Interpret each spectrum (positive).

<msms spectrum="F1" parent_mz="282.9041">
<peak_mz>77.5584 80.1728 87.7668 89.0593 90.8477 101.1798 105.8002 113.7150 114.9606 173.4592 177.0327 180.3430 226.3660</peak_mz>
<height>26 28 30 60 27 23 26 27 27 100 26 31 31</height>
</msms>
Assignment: Likely inorganic or metal-containing ion. A better scan would help confirm this. Elutes at 14.5 min. Energy setting: 35.

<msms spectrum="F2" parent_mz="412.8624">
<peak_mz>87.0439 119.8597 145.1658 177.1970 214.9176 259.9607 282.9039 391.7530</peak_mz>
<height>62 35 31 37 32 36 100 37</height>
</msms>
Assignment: Likely inorganic or metal-containing ion. Elutes at 14.5 min. Energy setting: 35.

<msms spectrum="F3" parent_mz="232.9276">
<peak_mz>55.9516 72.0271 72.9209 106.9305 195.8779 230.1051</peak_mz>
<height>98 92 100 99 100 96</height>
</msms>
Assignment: Likely inorganic or metal-containing ion. Elutes at 14.5 min. Energy setting: 35.

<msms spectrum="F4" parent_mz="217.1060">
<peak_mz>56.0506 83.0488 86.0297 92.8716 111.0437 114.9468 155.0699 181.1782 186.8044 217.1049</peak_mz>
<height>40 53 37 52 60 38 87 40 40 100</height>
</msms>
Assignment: Tentative composition C10H17O5+. A better scan would help confirm this. Elutes at 14.6 min. Energy setting: 35.

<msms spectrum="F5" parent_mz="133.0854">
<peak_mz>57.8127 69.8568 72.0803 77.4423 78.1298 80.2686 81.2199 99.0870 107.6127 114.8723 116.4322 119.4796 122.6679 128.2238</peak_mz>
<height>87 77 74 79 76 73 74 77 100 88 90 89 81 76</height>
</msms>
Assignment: Ion C6H13O3+, likely [M+H]+ of C6H12O3; structure open. Some main peaks are unassigned, so the spectrum may be mixed. Elutes at 14.6 min. Energy setting: 35.

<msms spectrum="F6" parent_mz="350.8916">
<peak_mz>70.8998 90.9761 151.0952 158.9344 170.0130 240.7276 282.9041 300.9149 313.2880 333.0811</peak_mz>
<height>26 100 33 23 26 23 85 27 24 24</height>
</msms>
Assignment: Likely inorganic or metal-containing ion. Elutes at 14.6 min. Energy setting: 35.

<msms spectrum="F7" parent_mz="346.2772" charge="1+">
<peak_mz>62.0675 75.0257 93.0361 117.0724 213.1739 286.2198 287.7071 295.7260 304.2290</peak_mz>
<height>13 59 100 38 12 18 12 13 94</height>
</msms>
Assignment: Neutral losses: C3H6 to 304.2290. Ranked ion formulas (unconfirmed): C19H40NO2S+, score 0.31. Elutes at 14.7 min. Energy setting: 35.

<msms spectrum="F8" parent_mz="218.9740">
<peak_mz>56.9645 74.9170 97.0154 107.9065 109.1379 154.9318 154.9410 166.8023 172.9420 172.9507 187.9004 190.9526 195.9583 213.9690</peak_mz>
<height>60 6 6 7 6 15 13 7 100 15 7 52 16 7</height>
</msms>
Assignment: Likely inorganic or metal-containing ion. Elutes at 14.7 min. Energy setting: 35.

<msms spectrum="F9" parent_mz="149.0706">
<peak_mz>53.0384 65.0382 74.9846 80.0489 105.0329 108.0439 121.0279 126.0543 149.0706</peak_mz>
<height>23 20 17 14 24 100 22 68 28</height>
<ion>"C4H5+ (C4H4N2O lost)" "C5H5+ (C3H4N2O lost)" "" "C5H6N+ (C3H3NO lost)" "C7H5O+ (CH4N2 lost)" "C6H6NO+ (C2H3N lost)" "" "" "C8H9N2O+ (precursor)"</ion>
</msms>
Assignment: Tentative composition C8H9N2O+. The spectrum may be mixed. Elutes at 14.7 min. Energy setting: 35.

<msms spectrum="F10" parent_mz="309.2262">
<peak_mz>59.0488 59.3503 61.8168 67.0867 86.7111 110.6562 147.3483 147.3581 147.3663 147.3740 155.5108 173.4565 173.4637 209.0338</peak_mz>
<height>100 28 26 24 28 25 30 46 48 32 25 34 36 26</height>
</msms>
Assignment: [M+H]+ of C15H32O6; best candidate, uncertain: PPG (5), CC(O)COC(C)COC(C)COC(C)COC(C)CO. Some main peaks are unassigned, so the spectrum may be mixed. Elutes at 14.7 min. Energy setting: 35.

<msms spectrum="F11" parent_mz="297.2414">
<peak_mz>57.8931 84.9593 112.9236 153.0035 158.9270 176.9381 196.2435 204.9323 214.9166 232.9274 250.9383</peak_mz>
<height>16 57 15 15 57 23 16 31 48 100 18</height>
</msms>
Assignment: Likely inorganic or metal-containing ion. Elutes at 14.8 min. Energy setting: 35.

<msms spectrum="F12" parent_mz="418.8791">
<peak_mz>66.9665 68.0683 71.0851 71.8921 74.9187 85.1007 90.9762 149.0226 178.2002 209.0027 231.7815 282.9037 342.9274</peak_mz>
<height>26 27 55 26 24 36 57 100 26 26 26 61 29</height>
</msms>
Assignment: Unknown. The spectrum may be mixed. Elutes at 14.8 min. Energy setting: 35.

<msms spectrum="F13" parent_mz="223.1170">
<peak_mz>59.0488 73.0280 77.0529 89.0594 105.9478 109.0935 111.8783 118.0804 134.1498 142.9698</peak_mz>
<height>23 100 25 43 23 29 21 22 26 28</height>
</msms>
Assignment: Tentative composition C9H19O6+. Some main peaks are unassigned, so the spectrum may be mixed. Elutes at 14.8 min. Energy setting: 35.

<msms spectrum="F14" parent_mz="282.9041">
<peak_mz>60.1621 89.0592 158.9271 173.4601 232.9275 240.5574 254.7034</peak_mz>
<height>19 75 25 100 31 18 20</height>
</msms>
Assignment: Likely inorganic or metal-containing ion. A better scan would help confirm this. Elutes at 14.8 min. Energy setting: 35.

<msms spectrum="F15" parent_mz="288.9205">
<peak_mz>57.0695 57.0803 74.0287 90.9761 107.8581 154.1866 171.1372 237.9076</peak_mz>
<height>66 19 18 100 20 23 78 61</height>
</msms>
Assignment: Unknown. Elutes at 14.8 min. Energy setting: 35.

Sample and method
Organism or sample type: Homo sapiens
Instrument: Obitrap ID-X Tribrid
Method: HILIC, positive ESI, metabolomics
Clinical group: deceased body donor
Material: tibial bone
Time: 2-10 days (fresh, pre-placement)
Decomposition stage: Fresh
Dataset: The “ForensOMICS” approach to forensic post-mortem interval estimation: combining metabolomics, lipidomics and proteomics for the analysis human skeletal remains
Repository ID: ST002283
